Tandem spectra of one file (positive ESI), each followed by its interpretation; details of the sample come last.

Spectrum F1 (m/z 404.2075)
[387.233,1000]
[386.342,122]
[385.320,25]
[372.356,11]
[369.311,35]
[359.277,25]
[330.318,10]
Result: Ion formula C22H30NO6+; adduct and structure open. A better scan would help confirm this. Some main peaks are unassigned, so the spectrum may be mixed. Eluted at 6.4 min.

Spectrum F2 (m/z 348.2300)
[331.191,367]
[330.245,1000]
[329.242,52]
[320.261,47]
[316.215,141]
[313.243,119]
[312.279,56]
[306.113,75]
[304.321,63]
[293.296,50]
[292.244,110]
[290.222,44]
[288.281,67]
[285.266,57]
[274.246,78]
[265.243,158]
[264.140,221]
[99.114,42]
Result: Ion formula probably C19H30N3O3+. A better scan would help confirm this. Eluted at 6.2 min.

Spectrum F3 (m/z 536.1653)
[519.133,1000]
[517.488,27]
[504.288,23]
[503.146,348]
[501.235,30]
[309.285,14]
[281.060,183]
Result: Reads as siloxane background ion. A better scan would help confirm this. Eluted at 6.5 min.

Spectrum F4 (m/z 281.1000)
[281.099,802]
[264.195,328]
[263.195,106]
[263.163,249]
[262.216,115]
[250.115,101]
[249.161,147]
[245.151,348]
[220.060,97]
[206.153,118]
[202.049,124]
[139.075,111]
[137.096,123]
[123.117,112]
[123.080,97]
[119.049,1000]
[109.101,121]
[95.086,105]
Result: Ion formula C14H17O6+; adduct and structure open. A better scan would help confirm this. Eluted at 6.9 min.

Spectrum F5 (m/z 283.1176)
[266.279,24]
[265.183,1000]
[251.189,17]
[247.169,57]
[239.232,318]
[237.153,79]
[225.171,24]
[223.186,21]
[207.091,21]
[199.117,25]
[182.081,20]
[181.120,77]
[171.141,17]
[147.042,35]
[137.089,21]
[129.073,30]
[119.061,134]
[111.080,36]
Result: Ion formula probably C14H19O6+. A better scan would help confirm this. Some main peaks are unassigned, so the spectrum may be mixed. Eluted at 5.9 min.

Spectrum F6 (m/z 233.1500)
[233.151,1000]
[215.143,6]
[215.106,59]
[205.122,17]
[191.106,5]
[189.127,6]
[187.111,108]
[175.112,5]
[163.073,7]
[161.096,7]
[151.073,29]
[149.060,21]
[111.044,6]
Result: Ion formula probably C13H22NaO2+. Another ion of the same compound would help confirm this. Eluted at 5.9 min.

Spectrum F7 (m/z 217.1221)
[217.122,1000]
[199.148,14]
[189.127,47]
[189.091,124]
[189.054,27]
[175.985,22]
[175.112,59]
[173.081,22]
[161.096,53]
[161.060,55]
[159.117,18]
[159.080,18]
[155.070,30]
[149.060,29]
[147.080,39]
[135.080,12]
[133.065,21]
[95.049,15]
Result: Likely formula C14H16O2 ([M+H]+, ion C14H17O2+). Eluted at 7.9 min.
Peak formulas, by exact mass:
m/z 217.122 precursor
m/z 189.127 C13H17O+
m/z 189.091 C12H13O2+
m/z 175.112 C12H15O+
m/z 161.096 C11H13O+
m/z 161.060 C10H9O2+
m/z 159.117 C12H15+
m/z 159.080 C11H11O+
m/z 149.060 C9H9O2+
m/z 147.080 C10H11O+
m/z 135.080 C9H11O+
m/z 133.065 C9H9O+
m/z 95.049 C6H7O+

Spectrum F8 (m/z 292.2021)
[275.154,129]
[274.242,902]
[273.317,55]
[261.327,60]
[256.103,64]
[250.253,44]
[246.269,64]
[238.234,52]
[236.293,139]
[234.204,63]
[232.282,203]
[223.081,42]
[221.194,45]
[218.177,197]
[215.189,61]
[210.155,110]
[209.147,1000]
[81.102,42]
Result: Ion formula C16H26N3O2+; adduct and structure open. A better scan would help confirm this. Eluted at 7.3 min.

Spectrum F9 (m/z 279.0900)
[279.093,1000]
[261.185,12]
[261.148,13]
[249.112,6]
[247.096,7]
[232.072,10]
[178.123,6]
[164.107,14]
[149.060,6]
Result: Probably not a sample metabolite as such: calcium adduct ion, CaC10H22NO3Cl+. Eluted at 6.7 min.

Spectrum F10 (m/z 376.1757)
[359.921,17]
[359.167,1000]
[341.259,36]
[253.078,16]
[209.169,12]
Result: Ion formula probably C20H26NO6+. A better scan would help confirm this. Some main peaks are unassigned, so the spectrum may be mixed. Eluted at 6.0 min.

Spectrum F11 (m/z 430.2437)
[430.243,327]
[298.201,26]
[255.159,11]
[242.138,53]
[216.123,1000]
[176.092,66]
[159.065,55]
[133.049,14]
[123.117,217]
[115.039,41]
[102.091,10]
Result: Likely COC(=O)CCC(=O)OCCN1C(C)(C)CC(OC(=O)CCC(=O)OC)CC1(C)C (C21H35NO8, [M+H]+). Class: Carboxylic acids and derivatives. Eluted at 8.4 min.
Peak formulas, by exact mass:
m/z 430.243 precursor
m/z 242.138 C12H20NO4+
m/z 216.123 C10H18NO4+
m/z 176.092 C7H14NO4+
m/z 159.065 C7H11O4+ from *CCOC(=O)CCC(=O)OC
m/z 123.117 C9H15+
m/z 115.039 C5H7O3+ from *C(=O)CCC(=O)OC
Structure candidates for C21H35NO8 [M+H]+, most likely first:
COC(=O)CCC(=O)OCCN1C(C)(C)CC(OC(=O)CCC(=O)OC)CC1(C)C, p=0.77
something else, p=0.23

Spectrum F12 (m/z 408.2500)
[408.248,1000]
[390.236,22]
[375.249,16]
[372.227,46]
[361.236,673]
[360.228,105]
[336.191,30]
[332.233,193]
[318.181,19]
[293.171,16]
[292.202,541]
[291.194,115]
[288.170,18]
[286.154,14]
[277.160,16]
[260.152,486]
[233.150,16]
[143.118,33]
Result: Tentative formulas, best first: C21H34N3O5+ (score 0.16, explains 100%). Eluted at 6.0 min.

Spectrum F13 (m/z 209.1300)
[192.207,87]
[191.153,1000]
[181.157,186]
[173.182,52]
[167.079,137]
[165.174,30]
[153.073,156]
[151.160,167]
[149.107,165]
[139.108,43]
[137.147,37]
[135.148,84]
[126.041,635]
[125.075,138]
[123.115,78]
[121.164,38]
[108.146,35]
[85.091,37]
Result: Ion formula probably C11H17N2O2+. A better scan would help confirm this. Some main peaks are unassigned, so the spectrum may be mixed. Eluted at 7.8 min.

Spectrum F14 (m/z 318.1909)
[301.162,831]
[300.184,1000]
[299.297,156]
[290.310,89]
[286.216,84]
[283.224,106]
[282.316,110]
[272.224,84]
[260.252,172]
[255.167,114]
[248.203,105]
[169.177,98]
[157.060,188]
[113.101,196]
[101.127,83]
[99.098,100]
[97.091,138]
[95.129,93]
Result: Ion formula C15H28NO6+; adduct and structure open. A better scan would help confirm this. Eluted at 6.8 min.

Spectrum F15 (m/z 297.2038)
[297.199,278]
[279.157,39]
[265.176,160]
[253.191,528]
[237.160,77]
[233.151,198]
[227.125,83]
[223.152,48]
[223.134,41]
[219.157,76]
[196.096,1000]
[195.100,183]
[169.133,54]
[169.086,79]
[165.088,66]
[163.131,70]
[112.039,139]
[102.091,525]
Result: Ion formula probably C17H29O4+. This spectrum alone may not be enough to confirm it. Some main peaks are unassigned, so the spectrum may be mixed. Eluted at 5.8 min.

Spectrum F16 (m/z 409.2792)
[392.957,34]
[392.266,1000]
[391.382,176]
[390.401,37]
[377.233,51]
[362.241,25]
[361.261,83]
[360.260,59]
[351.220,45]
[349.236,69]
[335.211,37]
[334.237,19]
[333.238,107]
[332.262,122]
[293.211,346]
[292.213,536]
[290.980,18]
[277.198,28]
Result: Ion formula C21H37N4O4+; adduct and structure open. Another ion of the same compound would help confirm this. Some main peaks are unassigned, so the spectrum may be mixed. Eluted at 5.9 min.

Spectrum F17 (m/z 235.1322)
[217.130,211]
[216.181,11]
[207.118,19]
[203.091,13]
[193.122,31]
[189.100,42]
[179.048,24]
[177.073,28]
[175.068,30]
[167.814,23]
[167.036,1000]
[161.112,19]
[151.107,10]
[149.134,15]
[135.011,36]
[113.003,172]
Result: Ion formula C14H19O3+; adduct and structure open. A better scan would help confirm this. Some main peaks are unassigned, so the spectrum may be mixed. Eluted at 7.0 min.

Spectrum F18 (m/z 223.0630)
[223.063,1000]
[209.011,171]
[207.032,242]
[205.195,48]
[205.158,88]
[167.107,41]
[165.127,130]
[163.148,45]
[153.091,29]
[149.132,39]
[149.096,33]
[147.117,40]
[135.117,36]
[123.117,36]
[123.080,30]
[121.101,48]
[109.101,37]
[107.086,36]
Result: By mass alone: 107.086 C8H11+. Eluted at 7.0 min.

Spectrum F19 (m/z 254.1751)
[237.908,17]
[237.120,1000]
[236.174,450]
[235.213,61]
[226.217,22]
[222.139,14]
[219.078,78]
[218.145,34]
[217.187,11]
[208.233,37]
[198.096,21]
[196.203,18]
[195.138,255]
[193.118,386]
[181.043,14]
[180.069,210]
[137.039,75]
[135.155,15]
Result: Ion formula C14H24NO3+; adduct and structure open. A better scan would help confirm this. Some main peaks are unassigned, so the spectrum may be mixed. Eluted at 6.2 min.

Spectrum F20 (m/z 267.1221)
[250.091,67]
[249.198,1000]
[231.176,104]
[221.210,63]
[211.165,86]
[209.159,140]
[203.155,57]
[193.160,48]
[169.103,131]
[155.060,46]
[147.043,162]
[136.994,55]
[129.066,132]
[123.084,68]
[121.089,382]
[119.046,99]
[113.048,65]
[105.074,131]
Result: Ion formula probably C14H19O5+. A better scan would help confirm this. Some main peaks are unassigned, so the spectrum may be mixed. Eluted at 6.8 min.

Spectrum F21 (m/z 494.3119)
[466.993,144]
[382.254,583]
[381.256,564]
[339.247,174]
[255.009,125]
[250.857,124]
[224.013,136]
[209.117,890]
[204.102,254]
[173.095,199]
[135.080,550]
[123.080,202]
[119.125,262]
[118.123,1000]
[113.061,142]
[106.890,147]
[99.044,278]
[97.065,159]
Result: Ion formula probably C27H44NO7+. A better scan would help confirm this. Eluted at 8.4 min.
Peak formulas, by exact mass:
m/z 209.117 C12H17O3+
m/z 204.102 C12H14NO2+
m/z 173.095 C12H13O+
m/z 135.080 C9H11O+
m/z 123.080 C8H11O+
m/z 99.044 C5H7O2+
m/z 97.065 C6H9O+

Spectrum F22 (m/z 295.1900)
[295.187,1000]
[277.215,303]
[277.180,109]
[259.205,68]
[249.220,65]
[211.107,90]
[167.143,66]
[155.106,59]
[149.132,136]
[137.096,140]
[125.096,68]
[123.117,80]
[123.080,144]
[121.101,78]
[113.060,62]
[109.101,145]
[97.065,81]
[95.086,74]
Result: Precursor loses H2O to 277.180, C6H10O4 to 149.132. By mass alone: 123.117 C9H15+, 121.101 C9H13+, 109.101 C8H13+, 95.086 C7H11+. Eluted at 6.7 min.

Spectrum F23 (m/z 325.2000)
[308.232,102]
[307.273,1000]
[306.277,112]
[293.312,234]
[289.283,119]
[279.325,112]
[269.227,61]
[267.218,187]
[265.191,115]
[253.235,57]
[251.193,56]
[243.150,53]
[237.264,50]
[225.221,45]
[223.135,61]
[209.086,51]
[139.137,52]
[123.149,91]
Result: Ion formula C18H29O5+; adduct and structure open. A better scan would help confirm this. Some main peaks are unassigned, so the spectrum may be mixed. Eluted at 6.5 min.

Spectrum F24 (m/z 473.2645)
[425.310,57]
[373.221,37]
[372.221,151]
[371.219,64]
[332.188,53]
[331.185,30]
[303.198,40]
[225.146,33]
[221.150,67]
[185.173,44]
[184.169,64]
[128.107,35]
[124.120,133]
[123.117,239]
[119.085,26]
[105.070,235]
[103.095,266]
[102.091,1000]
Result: By mass alone: 123.117 C9H15+, 105.070 C8H9+. Eluted at 8.5 min.

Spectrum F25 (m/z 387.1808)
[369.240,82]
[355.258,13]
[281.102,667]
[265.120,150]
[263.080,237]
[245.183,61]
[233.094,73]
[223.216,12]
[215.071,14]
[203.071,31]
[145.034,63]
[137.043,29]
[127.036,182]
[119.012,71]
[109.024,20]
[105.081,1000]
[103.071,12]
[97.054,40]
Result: Ion formula probably C22H27O6+. A better scan would help confirm this. Some main peaks are unassigned, so the spectrum may be mixed. Eluted at 6.4 min.

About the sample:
Organism: Homo sapiens
MS platform: LTQ Orbitrap Velos
Run details: treatment: mock infection (control); method: lipidomics LC-MS/MS, HSST3 column, positive mode; time: 24 h; material: primary lung fibroblasts
Dataset: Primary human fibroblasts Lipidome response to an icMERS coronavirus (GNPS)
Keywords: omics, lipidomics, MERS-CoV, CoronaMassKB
